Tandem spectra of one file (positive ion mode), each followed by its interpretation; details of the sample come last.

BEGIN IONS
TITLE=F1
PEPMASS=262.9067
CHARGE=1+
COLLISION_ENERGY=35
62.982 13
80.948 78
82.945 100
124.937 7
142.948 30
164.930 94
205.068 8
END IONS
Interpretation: Likely inorganic or metal-containing ion. Elutes at 1.1 min.

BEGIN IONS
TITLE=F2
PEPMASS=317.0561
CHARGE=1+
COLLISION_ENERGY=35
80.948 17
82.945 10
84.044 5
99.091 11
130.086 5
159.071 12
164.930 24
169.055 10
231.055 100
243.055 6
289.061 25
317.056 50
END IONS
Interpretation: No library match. No confident formula. Neutral losses: CO to 289.061, C3H2O3 to 231.055. By mass alone: 99.091 C5H11N2+, 84.044 C4H6NO+. Elutes at 1.2 min.

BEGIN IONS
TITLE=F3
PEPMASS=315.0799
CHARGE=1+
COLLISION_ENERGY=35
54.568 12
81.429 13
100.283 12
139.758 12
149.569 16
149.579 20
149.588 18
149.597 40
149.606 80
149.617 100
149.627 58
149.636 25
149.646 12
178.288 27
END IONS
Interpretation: The ion is C10H16N2NaO8+. This scan alone may not settle the call. Some main peaks are unassigned, so the spectrum may be mixed. Elutes at 1.2 min.

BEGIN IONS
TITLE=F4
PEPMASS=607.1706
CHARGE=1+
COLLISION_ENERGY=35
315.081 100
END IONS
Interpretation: [2M+Na]+ of C10H16N2O8, probably EDTA, O=C(O)CN(CCN(CC(=O)O)CC(=O)O)CC(=O)O. Class: Carboxylic acids and derivatives. This ion alone may not settle the call. Elutes at 1.2 min.

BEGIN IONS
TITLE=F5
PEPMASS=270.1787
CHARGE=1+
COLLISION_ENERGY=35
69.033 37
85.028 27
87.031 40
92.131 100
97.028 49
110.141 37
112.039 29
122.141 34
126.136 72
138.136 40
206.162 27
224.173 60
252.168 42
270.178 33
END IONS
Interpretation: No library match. No confident formula. Neutral losses: H2O to 252.168, CH2O2 to 224.173, CH2O2 + H2O to 206.162, C5H8O4 to 138.136. By mass alone: 69.033 C4H5O+. Elutes at 1.5 min.

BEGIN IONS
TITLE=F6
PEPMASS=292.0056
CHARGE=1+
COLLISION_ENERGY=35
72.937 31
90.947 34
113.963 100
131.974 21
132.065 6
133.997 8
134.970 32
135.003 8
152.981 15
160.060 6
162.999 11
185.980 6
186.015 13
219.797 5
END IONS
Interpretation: Likely inorganic or metal-containing ion. Elutes at 1.6 min.

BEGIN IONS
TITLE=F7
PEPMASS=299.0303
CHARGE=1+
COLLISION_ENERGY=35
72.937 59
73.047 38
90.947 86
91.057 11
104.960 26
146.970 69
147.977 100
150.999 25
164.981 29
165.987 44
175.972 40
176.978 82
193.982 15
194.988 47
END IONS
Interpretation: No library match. No confident formula. Elutes at 1.8 min.

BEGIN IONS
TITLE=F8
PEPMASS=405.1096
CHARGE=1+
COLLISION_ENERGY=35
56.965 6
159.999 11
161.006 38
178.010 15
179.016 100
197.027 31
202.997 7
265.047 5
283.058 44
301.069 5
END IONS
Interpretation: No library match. Tentative formulas, best first: C12H26N2O9PS+ (79% of fragment height). Elutes at 1.8 min.

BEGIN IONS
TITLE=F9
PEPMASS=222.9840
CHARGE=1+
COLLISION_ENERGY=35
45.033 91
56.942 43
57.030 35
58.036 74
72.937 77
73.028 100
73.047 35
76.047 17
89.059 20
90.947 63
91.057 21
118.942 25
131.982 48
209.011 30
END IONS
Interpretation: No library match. No confident formula. Elutes at 1.8 min.

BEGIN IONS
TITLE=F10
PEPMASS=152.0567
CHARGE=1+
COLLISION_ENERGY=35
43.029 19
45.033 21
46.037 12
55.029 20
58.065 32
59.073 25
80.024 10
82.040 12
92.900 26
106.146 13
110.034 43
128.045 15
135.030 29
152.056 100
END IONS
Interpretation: The ion is C5H6N5O+. May be an in-source fragment. Elutes at 2.0 min.

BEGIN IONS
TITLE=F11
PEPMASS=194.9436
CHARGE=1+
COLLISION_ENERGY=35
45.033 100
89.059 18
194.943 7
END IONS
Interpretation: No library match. Tentative formulas, best first: C6H5Cl2OS+ (55% of fragment height). The spectrum may be mixed. Elutes at 3.9 min.

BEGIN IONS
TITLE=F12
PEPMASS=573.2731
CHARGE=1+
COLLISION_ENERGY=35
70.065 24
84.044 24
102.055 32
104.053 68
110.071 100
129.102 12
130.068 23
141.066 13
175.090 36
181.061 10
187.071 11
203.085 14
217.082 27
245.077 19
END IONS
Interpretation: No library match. No confident formula. By mass alone: 141.066 C6H9N2O2+, 110.071 C5H8N3+, 102.055 C4H8NO2+, 84.044 C4H6NO+, 70.065 C4H8N+. The spectrum may be mixed. Elutes at 5.2 min.

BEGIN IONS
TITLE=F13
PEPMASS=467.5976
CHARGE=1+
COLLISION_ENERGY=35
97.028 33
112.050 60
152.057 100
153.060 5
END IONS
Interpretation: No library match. No confident formula. By mass alone: 112.050 C4H6N3O+, 97.028 C5H5O2+. Elutes at 5.3 min.

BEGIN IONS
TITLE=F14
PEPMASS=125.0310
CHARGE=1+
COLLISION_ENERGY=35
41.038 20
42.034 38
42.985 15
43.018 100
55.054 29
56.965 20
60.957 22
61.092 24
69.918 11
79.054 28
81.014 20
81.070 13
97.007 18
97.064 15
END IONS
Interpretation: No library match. No confident formula. By mass alone: 79.054 C6H7+, 43.018 C2H3O+, 42.034 C2H4N+. Elutes at 5.5 min.

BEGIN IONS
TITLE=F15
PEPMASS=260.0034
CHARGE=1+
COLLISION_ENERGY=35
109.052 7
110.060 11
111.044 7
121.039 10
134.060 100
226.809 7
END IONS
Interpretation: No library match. No confident formula. Elutes at 5.5 min.

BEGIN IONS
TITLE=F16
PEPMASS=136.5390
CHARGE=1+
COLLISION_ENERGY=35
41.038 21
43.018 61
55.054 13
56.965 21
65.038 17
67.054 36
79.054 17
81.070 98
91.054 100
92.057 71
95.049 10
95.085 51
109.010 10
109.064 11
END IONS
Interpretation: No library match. No confident formula. The spectrum may be mixed. Elutes at 5.5 min.

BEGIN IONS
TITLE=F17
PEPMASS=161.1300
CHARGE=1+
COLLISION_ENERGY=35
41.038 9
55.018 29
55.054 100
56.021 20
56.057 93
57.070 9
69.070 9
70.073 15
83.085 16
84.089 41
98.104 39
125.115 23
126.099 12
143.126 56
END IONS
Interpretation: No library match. No confident formula. By mass alone: 83.085 C6H11+, 69.070 C5H9+, 57.070 C4H9+, 55.054 C4H7+, 41.038 C3H5+. The spectrum may be mixed. Elutes at 5.9 min.

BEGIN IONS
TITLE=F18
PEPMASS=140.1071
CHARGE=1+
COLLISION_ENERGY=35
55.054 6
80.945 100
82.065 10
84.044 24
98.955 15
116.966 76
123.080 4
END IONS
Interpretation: Best ion formula, uncertain: C8H14NO+. This ion alone may not settle the call. Some main peaks are unassigned, so the spectrum may be mixed. The spectrum may be mixed. Elutes at 5.9 min.

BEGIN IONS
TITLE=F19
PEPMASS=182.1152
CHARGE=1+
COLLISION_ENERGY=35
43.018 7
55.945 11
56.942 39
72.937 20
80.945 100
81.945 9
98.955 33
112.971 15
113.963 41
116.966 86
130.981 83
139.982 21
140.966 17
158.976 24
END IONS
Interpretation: The ion is C8H17NNaO2+. This ion alone may not settle the call. Some main peaks are unassigned, so the spectrum may be mixed. Elutes at 5.9 min.

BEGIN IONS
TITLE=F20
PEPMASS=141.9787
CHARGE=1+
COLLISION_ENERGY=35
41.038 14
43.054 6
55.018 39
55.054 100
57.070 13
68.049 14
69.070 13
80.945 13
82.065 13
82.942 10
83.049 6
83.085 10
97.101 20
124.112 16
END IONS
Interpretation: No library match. No confident formula. The spectrum may be mixed. Elutes at 5.9 min.

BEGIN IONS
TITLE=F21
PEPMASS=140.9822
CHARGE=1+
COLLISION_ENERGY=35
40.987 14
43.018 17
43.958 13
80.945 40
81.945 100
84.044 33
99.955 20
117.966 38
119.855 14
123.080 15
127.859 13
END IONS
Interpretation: Likely inorganic or metal-containing ion. The spectrum may be mixed. Elutes at 5.9 min.

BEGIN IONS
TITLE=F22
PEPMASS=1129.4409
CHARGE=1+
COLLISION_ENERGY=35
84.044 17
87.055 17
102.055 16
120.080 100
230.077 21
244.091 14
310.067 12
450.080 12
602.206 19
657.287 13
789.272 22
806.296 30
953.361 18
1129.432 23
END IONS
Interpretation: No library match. No confident formula. By mass alone: 120.080 C8H10N+, 102.055 C4H8NO2+, 87.055 C3H7N2O+, 84.044 C4H6NO+. Elutes at 6.8 min.

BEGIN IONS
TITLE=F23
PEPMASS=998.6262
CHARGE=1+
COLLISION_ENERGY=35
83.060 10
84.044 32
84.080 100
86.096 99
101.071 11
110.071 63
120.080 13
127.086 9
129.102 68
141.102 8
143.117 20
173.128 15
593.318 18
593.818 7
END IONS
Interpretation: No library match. No confident formula. By mass alone: 129.102 C6H13N2O+, 110.071 C5H8N3+, 86.096 C5H12N+, 84.080 C5H10N+, 84.044 C4H6NO+. The spectrum may be mixed. Elutes at 6.8 min.

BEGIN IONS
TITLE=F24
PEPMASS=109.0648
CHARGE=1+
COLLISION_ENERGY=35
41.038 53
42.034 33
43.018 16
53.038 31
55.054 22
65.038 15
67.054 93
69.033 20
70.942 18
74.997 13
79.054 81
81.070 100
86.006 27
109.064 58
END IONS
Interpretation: Likely formula C7H8O ([M+H]+, ion C7H9O+). Elutes at 7.0 min.

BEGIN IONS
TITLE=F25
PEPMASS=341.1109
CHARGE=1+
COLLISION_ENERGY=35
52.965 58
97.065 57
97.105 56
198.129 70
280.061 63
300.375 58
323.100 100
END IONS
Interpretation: The ion is C16H18N2NaO5+. This ion alone may not settle the call. Some main peaks are unassigned, so the spectrum may be mixed. Elutes at 7.0 min.

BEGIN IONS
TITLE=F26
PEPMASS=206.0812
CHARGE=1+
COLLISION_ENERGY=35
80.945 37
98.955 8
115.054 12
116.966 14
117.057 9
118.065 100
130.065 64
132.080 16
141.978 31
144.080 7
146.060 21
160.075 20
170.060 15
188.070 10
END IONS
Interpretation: [M+H]+ of C11H11NO3; a weak lead is Indolelactic acid, O=C(O)C(O)Cc1c[nH]c2ccccc12 or something close to it. Elutes at 7.1 min.
Candidates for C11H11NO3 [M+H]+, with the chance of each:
  29% Indolelactic acid, O=C(O)C(O)Cc1c[nH]c2ccccc12
  71% something else

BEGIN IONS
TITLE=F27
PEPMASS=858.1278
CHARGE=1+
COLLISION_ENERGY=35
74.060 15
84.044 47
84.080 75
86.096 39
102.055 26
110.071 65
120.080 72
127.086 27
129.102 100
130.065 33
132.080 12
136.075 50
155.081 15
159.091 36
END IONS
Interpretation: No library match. No confident formula. By mass alone: 136.075 C8H10NO+, 129.102 C6H13N2O+, 120.080 C8H10N+, 110.071 C5H8N3+, 84.080 C5H10N+. The spectrum may be mixed. Elutes at 7.3 min.

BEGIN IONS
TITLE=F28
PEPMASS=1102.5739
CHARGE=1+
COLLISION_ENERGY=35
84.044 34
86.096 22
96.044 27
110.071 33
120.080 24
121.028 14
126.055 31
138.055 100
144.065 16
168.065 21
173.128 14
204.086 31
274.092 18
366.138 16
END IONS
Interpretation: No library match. No confident formula. By mass alone: 138.055 C7H8NO2+, 126.055 C6H8NO2+, 110.071 C5H8N3+, 96.044 C5H6NO+, 84.044 C4H6NO+. Elutes at 7.3 min.

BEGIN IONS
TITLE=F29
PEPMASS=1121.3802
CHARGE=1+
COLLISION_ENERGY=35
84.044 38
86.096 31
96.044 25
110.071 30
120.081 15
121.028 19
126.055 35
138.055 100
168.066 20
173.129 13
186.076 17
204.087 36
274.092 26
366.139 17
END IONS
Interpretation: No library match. No confident formula. By mass alone: 138.055 C7H8NO2+, 126.055 C6H8NO2+, 110.071 C5H8N3+, 86.096 C5H12N+, 84.044 C4H6NO+. Elutes at 7.3 min.

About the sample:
Organism or sample type: Homo sapiens
Acquired on: Thermo Orbitrap Fusion Lumos Tribrid
Study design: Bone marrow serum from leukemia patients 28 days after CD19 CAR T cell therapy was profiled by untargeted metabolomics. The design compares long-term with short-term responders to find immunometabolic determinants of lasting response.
Sample: clinical group: leukemia, short-term responder to CD19 CAR T therapy; method: reversed-phase positive; time: day 28 after CAR T infusion; treatment: CD19 CAR T cell therapy; material: bone marrow serum
Study: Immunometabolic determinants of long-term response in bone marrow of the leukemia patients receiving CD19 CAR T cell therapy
